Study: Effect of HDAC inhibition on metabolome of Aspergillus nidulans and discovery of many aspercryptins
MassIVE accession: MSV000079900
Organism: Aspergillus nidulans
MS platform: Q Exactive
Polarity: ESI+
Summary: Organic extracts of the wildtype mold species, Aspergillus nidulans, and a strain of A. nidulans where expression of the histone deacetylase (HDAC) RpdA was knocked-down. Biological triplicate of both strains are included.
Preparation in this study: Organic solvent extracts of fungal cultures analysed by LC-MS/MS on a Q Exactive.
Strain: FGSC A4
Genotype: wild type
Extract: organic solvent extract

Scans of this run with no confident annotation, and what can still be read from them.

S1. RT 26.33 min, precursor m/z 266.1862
98.985 [9]
137.107 [3]
161.107 [32] = C10H13N2+
177.091 [19] = C11H13O2+ (loss of C3H11N3)
178.094 [4]
179.118 [100] = C10H15N2O+ (loss of C4H9NO)
180.121 [3]
203.118 [2]
221.128 [26] = C12H17N2O2+ (loss of C2H7N)
Assignment: Best ion formula, uncertain: C14H24N3O2+. The call may need more than this one scan. (p = 0.71)

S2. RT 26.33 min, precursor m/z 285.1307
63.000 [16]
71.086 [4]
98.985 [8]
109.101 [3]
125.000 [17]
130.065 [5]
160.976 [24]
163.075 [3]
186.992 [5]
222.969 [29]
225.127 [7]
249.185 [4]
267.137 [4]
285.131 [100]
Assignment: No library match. No formula scored well. Small ions: 130.065 C9H8N+, 109.101 C8H13+, 71.086 C5H11+. Possible markers: 130.065 (indole methylene).

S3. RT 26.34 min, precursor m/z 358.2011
87.045 [8] = C4H7O2+
91.055 [100] = C7H7+
115.039 [52] = C5H7O3+
133.049 [16] = C5H9O4+
149.023 [85] = C8H5O3+
161.096 [7] = C11H13O+
162.099 [9]
177.091 [12] = C11H13O2+
178.094 [11]
205.086 [12] = C12H13O3+
249.185 [17] = C16H25O2+
250.188 [56]
251.191 [8]
297.148 [8] = C19H21O3+ (loss of C2H7NO)
Assignment: Likely formula C21H24O4 ([M+NH4]+, ion C21H28NO4+). (p = 0.84)

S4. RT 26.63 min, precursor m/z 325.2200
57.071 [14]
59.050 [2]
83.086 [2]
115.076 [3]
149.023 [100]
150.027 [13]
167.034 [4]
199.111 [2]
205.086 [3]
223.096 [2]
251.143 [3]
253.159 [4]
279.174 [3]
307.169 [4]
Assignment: Likely formula C18H26O4 ([M+NH4]+, ion C18H30NO4+). What was isolated is the M+1 isotope of that ion. (p = 0.77)

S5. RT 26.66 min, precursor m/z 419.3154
57.071 [22] = C4H9+
71.086 [86] = C5H11+
85.102 [58] = C6H13+
108.045 [36]
127.148 [3]
136.062 [3]
149.023 [100] = C8H5O3+
167.034 [9] = C8H7O4+
326.029 [6]
357.133 [6]
358.201 [4]
Assignment: Likely formula C26H42O4 ([M+H]+, ion C26H43O4+). (p = 0.96).
Candidates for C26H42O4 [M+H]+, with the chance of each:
  Diisononyl phthalate, CC(C)CCCCCCOC(=O)c1ccccc1C(=O)OCCCCCCC(C)C (30%)
  Bis(3,5,5-trimethylhexyl) phthalate, CC(CCOC(=O)c1ccccc1C(=O)OCCC(C)CC(C)(C)C)CC(C)(C)C (5%)
  bis(2,4-dimethylheptyl) benzene-1,2-dicarboxylate, CCCC(C)CC(C)COC(=O)c1ccccc1C(=O)OCC(C)CC(C)CCC (3%)
  none of these (62%)

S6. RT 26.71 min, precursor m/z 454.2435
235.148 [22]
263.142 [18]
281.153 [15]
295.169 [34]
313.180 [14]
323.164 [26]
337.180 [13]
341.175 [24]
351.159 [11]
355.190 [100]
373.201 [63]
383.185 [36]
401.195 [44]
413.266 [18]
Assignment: Likely formula C23H32O8 ([M+NH4]+, ion C23H36NO8+).

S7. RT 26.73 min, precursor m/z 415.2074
113.060 [12] = C6H9O2+
114.055 [5] = C5H8NO2+
131.082 [68] = C5H11N2O2+
155.081 [5] = C7H11N2O2+
173.092 [100] = C7H13N2O3+
191.103 [6] = C7H15N2O4+
283.133 [4]
285.144 [6] = C13H21N2O5+
301.143 [5]
303.155 [4] = C13H23N2O6+
340.118 [3]
363.144 [4]
380.150 [5]
398.160 [5]
Assignment: Best ion formula, uncertain: C19H31N2O8+. (p = 0.65)

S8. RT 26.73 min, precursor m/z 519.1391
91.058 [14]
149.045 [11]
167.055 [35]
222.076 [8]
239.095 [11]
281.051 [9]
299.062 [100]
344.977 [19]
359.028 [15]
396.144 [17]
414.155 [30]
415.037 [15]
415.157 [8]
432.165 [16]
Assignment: Reads as siloxane background ion. (p = 0.95)

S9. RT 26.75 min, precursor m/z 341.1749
117.019 [21] = C4H5O4+
173.117 [26] = C9H17O3+
221.132 [35] = C17H17+
263.143 [22] = C19H19O+ (loss of C2H6O3)
267.138 [22] = C18H19O2+ (loss of C3H6O2)
281.153 [41] = C19H21O2+ (loss of C2H4O2)
285.278 [21]
295.169 [22] = C20H23O2+ (loss of CH2O2)
297.185 [32] = C20H25O2+ (loss of CO2)
301.141 [48]
305.153 [19] = C21H21O2+ (loss of 2 H2O)
313.180 [24] = C20H25O3+ (loss of CO)
323.164 [41] = C21H23O3+ (loss of H2O)
341.175 [100] = precursor
Assignment: Ion formula C21H25O4+; adduct and structure open. (p = 1.00)

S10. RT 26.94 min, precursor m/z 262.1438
57.071 [4] = C4H9+
71.086 [4]
89.060 [4]
100.112 [4]
143.107 [4]
149.023 [8] = C8H5O3+
187.097 [3]
189.055 [4]
193.073 [73] = C10H11NO3+•
194.081 [100] = C10H12NO3+ (loss of C5H8)
233.081 [16]
234.084 [4]
245.139 [5]
262.144 [68] = precursor
Assignment: Likely Zinnimidine, COc1c(C)c(OCC=C(C)C)cc2c1CN=C2O or a close isomer (C15H19NO3, [M+H]+). (p = 0.85).
Candidates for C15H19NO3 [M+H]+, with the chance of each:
  Zinnimidine, COc1c(C)c(OCC=C(C)C)cc2c1CN=C2O (48%)
  none of these (52%)

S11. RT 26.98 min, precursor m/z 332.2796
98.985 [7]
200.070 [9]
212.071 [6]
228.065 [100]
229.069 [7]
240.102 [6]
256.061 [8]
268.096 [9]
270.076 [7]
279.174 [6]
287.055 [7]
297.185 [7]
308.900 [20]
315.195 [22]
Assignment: Best ion formula, uncertain: C18H38NO4+. The call may need more than this one scan. Some main peaks are unassigned, so the spectrum may be mixed.

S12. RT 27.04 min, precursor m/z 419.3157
57.071 [23] = C4H9+
71.086 [87] = C5H11+
85.102 [64] = C6H13+
108.045 [31]
149.023 [100] = C8H5O3+
167.034 [9] = C8H7O4+
326.030 [3]
357.133 [4]
358.202 [3]
Assignment: Likely formula C26H42O4 ([M+H]+, ion C26H43O4+). (p = 0.97).
Candidates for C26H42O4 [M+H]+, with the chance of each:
  Diisononyl phthalate, CC(C)CCCCCCOC(=O)c1ccccc1C(=O)OCCCCCCC(C)C (30%)
  Bis(3,5,5-trimethylhexyl) phthalate, CC(CCOC(=O)c1ccccc1C(=O)OCCC(C)CC(C)(C)C)CC(C)(C)C (5%)
  bis(2,4-dimethylheptyl) benzene-1,2-dicarboxylate, CCCC(C)CC(C)COC(=O)c1ccccc1C(=O)OCC(C)CC(C)CCC (3%)
  none of these (62%)

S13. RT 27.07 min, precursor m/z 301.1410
71.086 [2] = C5H11+
89.060 [2]
95.086 [2] = C7H11+
109.101 [2] = C8H13+
114.092 [3]
133.086 [1]
214.050 [2]
241.097 [1]
241.122 [2] = C16H17O2+ (loss of H5NaO2)
245.079 [4] = C12H14NaO4+ (loss of C4H8)
255.112 [2]
283.108 [2]
283.170 [2]
301.141 [100] = precursor
Assignment: Best ion formula, uncertain: C16H22NaO4+. (p = 0.83)

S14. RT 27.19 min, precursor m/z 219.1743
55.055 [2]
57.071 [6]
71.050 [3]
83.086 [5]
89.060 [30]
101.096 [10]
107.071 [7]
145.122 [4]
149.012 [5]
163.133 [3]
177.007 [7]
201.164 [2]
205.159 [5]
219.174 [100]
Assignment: Best ion formula, uncertain: C15H23O+.

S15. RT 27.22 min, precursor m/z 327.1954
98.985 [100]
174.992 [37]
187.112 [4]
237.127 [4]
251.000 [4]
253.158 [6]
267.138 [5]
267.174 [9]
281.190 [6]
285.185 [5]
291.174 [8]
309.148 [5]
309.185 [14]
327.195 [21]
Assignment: Best ion formula, uncertain: C21H27O3+. Some main peaks are unassigned, so the spectrum may be mixed.

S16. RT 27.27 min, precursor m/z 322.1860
57.071 [3]
89.060 [3]
95.086 [3]
149.023 [17] = C8H5O3+
157.049 [100] = C7H9O4+
203.091 [46] = C9H15O5+
233.044 [2]
262.097 [8]
288.076 [4]
299.061 [8]
Assignment: Likely formula C14H24O7 ([M+NH4]+, ion C14H28NO7+). (p = 0.88).
Candidates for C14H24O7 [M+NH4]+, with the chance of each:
  CCCCOC(=O)CC(O)(CC(=O)OCC)C(=O)OCC (8%)
  triethyl 2-ethoxypropane-1,2,3-tricarboxylate, CCOC(=O)CC(CC(=O)OCC)(OCC)C(=O)OCC (7%)
  diethyl 2-(diethoxymethyl)-3-formylbutanedioate, CCOC(=O)C(C=O)C(C(=O)OCC)C(OCC)OCC (5%)
  none of these (80%)

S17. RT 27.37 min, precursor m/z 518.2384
91.058 [5]
149.045 [4]
167.055 [10] = C5H11O6+
220.060 [6]
222.076 [17] = C11H12NO4+
299.061 [32]
344.977 [8]
359.028 [4]
396.144 [50] = C19H24O9+•
414.154 [100] = C22H24NO7+
415.036 [6]
415.158 [5]
432.165 [54] = C22H26NO8+ (loss of C5H10O)
500.228 [4] = C27H34NO8+ (loss of H2O)
Assignment: Likely formula C27H35NO9 ([M+H]+, ion C27H36NO9+). (p = 0.79)

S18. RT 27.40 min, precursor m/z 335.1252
85.102 [10] = C6H13+
89.060 [8]
123.056 [5]
133.086 [4]
149.023 [23] = C8H5O3+
167.071 [5] = C9H11O3+
245.082 [8] = C14H13O4+ (loss of C5H7Na)
257.117 [6] = C16H17O3+ (loss of C3H3NaO)
275.128 [7] = C16H19O4+ (loss of C3HNa)
299.127 [10]
299.164 [4]
316.199 [12]
317.138 [20]
335.126 [100] = precursor
Assignment: Best ion formula, uncertain: C19H20NaO4+. (p = 0.69)

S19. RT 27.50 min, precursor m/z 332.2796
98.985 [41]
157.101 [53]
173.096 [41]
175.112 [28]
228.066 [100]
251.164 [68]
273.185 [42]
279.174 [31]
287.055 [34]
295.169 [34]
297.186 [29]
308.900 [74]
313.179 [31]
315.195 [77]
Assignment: Best ion formula, uncertain: C18H38NO4+. Some main peaks are unassigned, so the spectrum may be mixed.

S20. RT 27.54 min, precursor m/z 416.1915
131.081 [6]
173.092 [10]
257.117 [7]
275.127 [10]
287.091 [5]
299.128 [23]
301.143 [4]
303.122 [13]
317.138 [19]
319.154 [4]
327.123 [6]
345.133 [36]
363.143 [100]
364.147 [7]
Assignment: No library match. No formula scored well. Small ions: 173.092 C7H13N2O3+, 131.081 C5H11N2O2+.

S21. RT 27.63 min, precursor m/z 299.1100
57.071 [2] = C4H9+
71.086 [2] = C5H11+
83.086 [2] = C6H11+
85.102 [2] = C6H13+
95.086 [2] = C7H11+
97.102 [2] = C7H13+
211.058 [5] = C8H12NaO5+ (loss of C4H8O2)
225.128 [3]
239.143 [2]
257.248 [2]
271.079 [3] = C10H16NaO7+ (loss of C2H4)
281.154 [3]
281.190 [2]
299.110 [100] = precursor
Assignment: Tentatively Triethyl citrate, CCOC(=O)CC(O)(CC(=O)OCC)C(=O)OCC or a related isomer (C12H20O7, [M+Na]+). A better scan would help confirm this. (p = 0.69).
Candidates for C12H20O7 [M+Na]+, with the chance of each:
  Triethyl citrate, CCOC(=O)CC(O)(CC(=O)OCC)C(=O)OCC (30%)
  none of these (70%)

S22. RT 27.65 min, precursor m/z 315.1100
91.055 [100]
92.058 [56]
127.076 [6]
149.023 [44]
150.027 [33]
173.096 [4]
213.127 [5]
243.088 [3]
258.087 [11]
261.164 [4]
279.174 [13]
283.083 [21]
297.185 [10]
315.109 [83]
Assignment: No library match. No formula scored well. Small ions: 127.076 C7H11O2+, 91.055 C7H7+. Possible markers: 91.055 (benzyl or tropylium).

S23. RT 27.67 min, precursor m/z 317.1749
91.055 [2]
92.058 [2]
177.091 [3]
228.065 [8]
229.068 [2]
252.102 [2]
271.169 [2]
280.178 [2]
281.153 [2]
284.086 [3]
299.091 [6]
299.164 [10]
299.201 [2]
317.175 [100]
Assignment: Likely formula C19H24O4 ([M+H]+, ion C19H25O4+).

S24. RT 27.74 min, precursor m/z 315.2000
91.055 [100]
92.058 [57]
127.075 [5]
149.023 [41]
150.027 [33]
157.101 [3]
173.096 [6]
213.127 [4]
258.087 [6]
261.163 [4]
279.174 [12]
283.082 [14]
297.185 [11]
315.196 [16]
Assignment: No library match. No formula scored well. Small ions: 127.075 C7H11O2+, 91.055 C7H7+. Possible markers: 91.055 (benzyl or tropylium).

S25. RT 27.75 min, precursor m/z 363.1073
57.071 [3]
149.023 [8] = C8H5O3+
205.122 [4]
251.047 [3]
299.127 [2]
309.185 [3]
317.139 [3]
327.086 [17] = C18H15O6+ (loss of 2 H2O)
327.195 [6]
344.084 [7]
345.097 [100] = C18H17O7+ (loss of H2O)
345.205 [6]
346.100 [5]
363.107 [87] = precursor
Assignment: Tentatively Secosterigmatocystin, COc1cc(O)c(C(CO)C(O)CO)c2oc3cccc(O)c3c(=O)c12 or a related isomer (C18H18O8, [M+H]+). (p = 0.57)

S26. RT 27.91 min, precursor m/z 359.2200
91.055 [100] = C7H7+
149.023 [79] = C8H5O3+
225.127 [20] = C16H17O+
253.158 [19]
281.153 [18]
285.185 [31]
295.169 [15] = C20H23O2+ (loss of C2H8O2)
299.164 [20] = C19H23O3+ (loss of C3H8O)
305.153 [16]
313.180 [18] = C20H25O3+ (loss of C2H6O)
323.164 [27]
341.175 [30]
341.211 [46]
359.221 [41] = precursor
Assignment: Best ion formula, uncertain: C22H31O4+. A better scan would help confirm this. (p = 0.65).
Candidates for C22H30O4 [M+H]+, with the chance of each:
  Canrenoic acid, CC12CCC(=O)C=C1C=CC1C2CCC2(C)C1CCC2(O)CCC(=O)O (24%)
  CC12CCC(=O)CC1C(=O)CC1C2CCC2(C)C1CCC21CCC(=O)O1 (3%)
  none of these (73%)

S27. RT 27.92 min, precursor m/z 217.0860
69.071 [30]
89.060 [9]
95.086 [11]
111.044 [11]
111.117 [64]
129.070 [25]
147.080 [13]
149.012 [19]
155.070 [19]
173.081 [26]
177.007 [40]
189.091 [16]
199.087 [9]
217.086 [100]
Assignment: Ion formula C13H13O3+; adduct and structure open. This ion alone may not settle the call.

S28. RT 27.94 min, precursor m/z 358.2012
71.086 [9] = C5H11+
87.045 [11] = C4H7O2+
91.055 [100] = C7H7+
115.039 [64] = C5H7O3+
133.050 [18] = C5H9O4+
149.023 [89] = C8H5O3+
161.096 [10] = C11H13O+
162.099 [9]
177.091 [10] = C11H13O2+
178.095 [9]
205.086 [10] = C12H13O3+
249.185 [19] = C16H25O2+
250.188 [65]
341.210 [9]
Assignment: Likely formula C21H24O4 ([M+NH4]+, ion C21H28NO4+). (p = 0.84)

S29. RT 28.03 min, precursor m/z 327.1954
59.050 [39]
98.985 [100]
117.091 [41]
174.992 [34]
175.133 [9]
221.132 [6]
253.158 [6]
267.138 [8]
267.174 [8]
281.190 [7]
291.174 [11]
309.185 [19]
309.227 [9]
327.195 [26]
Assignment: Best ion formula, uncertain: C21H27O3+.
